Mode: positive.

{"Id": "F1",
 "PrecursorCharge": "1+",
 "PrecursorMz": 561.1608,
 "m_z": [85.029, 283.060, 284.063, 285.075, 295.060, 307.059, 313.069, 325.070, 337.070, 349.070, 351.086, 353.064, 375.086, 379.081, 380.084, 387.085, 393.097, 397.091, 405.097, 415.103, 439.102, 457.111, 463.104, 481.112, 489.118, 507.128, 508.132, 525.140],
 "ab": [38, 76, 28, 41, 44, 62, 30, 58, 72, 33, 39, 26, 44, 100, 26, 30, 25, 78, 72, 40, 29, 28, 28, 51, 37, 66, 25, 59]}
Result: Peaks explained: 397.091 C21H17O8+, 379.081 C21H15O7+, 283.060 C16H11O5+. [M+H]+ of C27H28O13; probably cassiaoccidentalin A, CC1OC(c2c(O)cc3oc(-c4ccc(O)cc4)cc(=O)c3c2O)C(OC2OC(C)C(O)C(O)C2O)C(=O)C1O or a near isomer. Retention time: 192 s.

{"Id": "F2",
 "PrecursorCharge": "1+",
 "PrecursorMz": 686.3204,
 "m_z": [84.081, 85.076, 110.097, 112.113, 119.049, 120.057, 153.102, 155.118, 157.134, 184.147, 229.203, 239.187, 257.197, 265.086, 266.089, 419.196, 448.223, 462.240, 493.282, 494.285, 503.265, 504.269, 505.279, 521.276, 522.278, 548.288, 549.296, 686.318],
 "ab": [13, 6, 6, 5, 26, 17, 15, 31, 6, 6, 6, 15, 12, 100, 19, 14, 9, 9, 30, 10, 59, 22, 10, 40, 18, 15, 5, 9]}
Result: Fragments with one fitting formula: 157.134 C8H17N2O+, 155.118 C8H15N2O+, 153.102 C8H13N2O+, 85.076 C4H9N2+, 84.081 C5H10N+. Retention time: 190 s.

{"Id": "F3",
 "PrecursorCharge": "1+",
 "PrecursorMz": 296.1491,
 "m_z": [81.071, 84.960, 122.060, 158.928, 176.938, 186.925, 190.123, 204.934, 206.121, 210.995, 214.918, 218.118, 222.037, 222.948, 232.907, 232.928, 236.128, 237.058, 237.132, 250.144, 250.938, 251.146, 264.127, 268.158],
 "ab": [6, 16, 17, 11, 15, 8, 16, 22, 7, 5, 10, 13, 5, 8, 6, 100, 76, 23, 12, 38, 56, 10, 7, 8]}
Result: Ion C15H22NO5+, likely [M+H]+ of C15H21NO5; structure open. Some main peaks are unassigned, so the spectrum may be mixed. Retention time: 195 s.

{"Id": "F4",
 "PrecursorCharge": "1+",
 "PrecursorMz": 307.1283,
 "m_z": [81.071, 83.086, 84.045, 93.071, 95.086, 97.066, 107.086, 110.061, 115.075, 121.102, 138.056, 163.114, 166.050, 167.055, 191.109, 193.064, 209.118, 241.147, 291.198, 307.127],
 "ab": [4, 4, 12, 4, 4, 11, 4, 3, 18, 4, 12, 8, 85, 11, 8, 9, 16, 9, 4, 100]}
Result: Fragments with one fitting formula: 115.075 C6H11O2+, 84.045 C4H6NO+. Retention time: 198 s.

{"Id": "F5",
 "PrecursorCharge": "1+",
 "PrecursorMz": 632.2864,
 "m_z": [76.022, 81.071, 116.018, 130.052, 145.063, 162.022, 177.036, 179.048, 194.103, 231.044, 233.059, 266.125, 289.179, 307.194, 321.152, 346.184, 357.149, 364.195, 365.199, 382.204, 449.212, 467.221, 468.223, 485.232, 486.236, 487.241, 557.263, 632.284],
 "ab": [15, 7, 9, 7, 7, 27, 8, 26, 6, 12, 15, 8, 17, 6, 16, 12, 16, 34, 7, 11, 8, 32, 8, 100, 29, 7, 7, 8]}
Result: Ion C28H46N3O11S+, likely [M+H]+ of C28H45N3O11S; structure open. A better scan would help confirm this. Retention time: 198 s.

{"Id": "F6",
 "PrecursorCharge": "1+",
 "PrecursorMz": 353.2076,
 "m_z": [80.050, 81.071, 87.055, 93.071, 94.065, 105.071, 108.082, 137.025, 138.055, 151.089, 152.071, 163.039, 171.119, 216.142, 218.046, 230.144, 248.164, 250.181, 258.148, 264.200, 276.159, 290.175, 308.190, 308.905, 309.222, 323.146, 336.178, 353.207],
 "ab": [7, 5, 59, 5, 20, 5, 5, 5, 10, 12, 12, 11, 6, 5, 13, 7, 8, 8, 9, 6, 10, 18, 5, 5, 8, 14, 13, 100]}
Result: Best ion formula, uncertain: C18H29N2O5+. Another ion of the same compound would help confirm this. Retention time: 194 s.

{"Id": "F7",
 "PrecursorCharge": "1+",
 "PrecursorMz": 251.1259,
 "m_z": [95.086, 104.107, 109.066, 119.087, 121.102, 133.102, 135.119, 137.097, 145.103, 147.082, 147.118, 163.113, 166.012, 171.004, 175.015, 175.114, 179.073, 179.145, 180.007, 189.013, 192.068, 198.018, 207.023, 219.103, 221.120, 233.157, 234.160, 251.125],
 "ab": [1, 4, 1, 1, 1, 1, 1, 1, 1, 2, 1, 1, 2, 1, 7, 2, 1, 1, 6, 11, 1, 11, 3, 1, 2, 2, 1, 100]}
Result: The ion is C12H20NaO4+. Another ion of the same compound would help confirm this. Retention time: 199 s.

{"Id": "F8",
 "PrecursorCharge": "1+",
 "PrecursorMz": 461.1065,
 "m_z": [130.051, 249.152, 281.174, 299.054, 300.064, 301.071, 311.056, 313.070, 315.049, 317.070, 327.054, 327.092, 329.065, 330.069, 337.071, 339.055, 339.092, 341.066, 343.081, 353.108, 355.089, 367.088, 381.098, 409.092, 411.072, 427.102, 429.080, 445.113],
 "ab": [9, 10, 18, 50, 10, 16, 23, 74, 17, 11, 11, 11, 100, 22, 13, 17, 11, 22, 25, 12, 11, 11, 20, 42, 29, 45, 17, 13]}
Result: Main product ions: 411.072 C21H15O9+, 329.065 C17H13O7+, 313.070 C17H13O6+, 299.054 C16H11O6+. Ion C22H21O11+, likely [M+H]+ of C22H20O11; structure open. Retention time: 187 s.

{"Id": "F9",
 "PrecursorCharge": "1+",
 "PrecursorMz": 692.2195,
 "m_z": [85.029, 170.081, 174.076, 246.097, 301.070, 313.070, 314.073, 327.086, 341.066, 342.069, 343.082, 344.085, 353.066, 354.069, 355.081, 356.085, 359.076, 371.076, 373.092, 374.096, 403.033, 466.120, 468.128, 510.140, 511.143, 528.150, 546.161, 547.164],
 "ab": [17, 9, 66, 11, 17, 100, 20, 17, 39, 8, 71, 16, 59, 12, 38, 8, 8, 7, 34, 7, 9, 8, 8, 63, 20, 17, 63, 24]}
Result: Ion C32H38NO16+, likely [M+H]+ of C32H37NO16; structure open. Retention time: 187 s.

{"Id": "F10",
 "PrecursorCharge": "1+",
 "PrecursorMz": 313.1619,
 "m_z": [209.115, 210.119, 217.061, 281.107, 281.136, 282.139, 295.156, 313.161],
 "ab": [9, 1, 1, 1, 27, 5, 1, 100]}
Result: Ion C14H26NaO6+, likely [M+Na]+ of C14H26O6; structure open. Retention time: 193 s.

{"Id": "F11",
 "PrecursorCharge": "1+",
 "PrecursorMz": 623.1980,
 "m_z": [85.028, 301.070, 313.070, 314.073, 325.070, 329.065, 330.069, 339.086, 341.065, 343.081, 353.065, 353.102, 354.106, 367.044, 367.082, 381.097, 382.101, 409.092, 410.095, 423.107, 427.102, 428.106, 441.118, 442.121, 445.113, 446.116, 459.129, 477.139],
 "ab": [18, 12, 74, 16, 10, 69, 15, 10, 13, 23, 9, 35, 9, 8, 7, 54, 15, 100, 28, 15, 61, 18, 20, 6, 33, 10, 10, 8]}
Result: Ion C29H35O15+, likely [M+H]+ of C29H34O15; structure open. Retention time: 197 s.

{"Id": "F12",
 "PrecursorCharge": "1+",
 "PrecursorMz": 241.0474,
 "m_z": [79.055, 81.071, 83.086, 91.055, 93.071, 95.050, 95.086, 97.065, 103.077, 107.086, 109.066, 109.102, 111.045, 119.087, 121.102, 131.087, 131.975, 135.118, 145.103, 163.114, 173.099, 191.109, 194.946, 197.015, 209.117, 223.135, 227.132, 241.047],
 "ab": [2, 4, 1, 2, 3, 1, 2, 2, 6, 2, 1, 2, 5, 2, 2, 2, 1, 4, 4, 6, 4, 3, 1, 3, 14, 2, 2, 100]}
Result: The ion is C12H10NaO4+. Another ion of the same compound would help confirm this. Retention time: 197 s.

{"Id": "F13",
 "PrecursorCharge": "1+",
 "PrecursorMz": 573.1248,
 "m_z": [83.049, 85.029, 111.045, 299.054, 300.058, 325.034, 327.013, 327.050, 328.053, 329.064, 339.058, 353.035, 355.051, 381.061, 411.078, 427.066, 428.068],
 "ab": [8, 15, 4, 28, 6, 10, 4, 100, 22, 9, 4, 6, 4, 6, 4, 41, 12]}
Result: Peaks explained: 427.066 C21H15O10+, 327.050 C17H11O7+, 299.054 C16H11O6+. Best ion formula, uncertain: C27H25O14+. Retention time: 196 s.

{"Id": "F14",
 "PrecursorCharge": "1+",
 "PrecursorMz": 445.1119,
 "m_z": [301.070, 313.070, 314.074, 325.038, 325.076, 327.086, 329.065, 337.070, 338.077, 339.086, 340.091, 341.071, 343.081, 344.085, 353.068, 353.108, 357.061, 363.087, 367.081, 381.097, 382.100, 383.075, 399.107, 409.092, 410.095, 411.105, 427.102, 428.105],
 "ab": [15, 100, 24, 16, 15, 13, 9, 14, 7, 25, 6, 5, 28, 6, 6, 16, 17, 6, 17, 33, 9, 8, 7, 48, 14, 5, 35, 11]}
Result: Main product ions: 427.102 C22H19O9+, 409.092 C22H17O8+, 381.097 C21H17O7+, 313.070 C17H13O6+. Ion C22H21O10+, likely [M+H]+ of C22H20O10; structure open. Likely class: Flavonoids. Retention time: 189 s.

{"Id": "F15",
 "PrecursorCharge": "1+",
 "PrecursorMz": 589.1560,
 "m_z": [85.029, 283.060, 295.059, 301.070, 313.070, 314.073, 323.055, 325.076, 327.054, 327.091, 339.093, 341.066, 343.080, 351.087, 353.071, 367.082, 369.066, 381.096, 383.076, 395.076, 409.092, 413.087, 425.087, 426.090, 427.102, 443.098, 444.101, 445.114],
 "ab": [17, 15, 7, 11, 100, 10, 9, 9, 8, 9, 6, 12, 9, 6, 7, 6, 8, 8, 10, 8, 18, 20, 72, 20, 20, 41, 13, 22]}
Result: Best ion formula, uncertain: C28H29O14+. Retention time: 198 s.

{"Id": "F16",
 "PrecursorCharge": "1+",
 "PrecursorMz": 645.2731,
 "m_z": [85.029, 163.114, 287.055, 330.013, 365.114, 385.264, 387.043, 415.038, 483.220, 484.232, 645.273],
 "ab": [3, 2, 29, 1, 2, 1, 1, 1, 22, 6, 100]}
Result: Ion C28H46NaO15+, likely [M+Na]+ of C28H46O15; structure open. Another ion of the same compound would help confirm this. Retention time: 188 s.

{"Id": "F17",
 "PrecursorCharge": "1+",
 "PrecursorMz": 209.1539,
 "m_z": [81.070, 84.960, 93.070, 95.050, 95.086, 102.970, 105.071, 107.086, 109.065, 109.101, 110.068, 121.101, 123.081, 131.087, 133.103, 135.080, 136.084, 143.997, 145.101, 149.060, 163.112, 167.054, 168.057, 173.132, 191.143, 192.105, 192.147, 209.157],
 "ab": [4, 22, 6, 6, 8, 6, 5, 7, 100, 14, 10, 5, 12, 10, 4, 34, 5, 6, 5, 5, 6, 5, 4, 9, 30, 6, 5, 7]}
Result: Peaks explained: 191.143 C13H19O+, 135.080 C9H11O+, 109.101 C8H13+, 109.065 C7H9O+. Ion C13H21O2+, likely [M+H]+ of C13H20O2; structure open. Retention time: 195 s.

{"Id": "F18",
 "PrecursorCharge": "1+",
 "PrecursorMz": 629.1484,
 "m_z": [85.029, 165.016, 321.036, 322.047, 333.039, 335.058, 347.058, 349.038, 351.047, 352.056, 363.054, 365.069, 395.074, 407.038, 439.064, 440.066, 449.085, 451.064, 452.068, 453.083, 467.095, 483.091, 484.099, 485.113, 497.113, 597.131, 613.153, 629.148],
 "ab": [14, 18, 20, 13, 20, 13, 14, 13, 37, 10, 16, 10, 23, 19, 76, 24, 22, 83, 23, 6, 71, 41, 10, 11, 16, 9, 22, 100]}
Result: Ion C28H30NaO15+, likely [M+Na]+ of C28H30O15; structure open. Another ion of the same compound would help confirm this. Retention time: 187 s.

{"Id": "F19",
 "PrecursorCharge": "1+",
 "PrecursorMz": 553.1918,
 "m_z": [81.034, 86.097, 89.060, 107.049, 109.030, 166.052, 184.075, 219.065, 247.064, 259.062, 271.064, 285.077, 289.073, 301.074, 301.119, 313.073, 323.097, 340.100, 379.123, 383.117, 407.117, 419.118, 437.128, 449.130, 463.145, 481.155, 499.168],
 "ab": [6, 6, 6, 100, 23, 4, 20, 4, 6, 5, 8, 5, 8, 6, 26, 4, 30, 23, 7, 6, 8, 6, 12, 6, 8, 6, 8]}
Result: Ion C26H33O13+, likely [M+H]+ of C26H32O13; structure open. A better scan would help confirm this. Retention time: 194 s.

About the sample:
Source: Zea mays with Bacillus subtilis
Acquired on: Q-Exactive
Preparation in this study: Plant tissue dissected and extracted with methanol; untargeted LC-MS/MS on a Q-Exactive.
Extract: methanol
Material: corn plant tissue
Treatment: Bacillus subtilis inoculation
Title: Corn-Bacillus Interaction V
MassIVE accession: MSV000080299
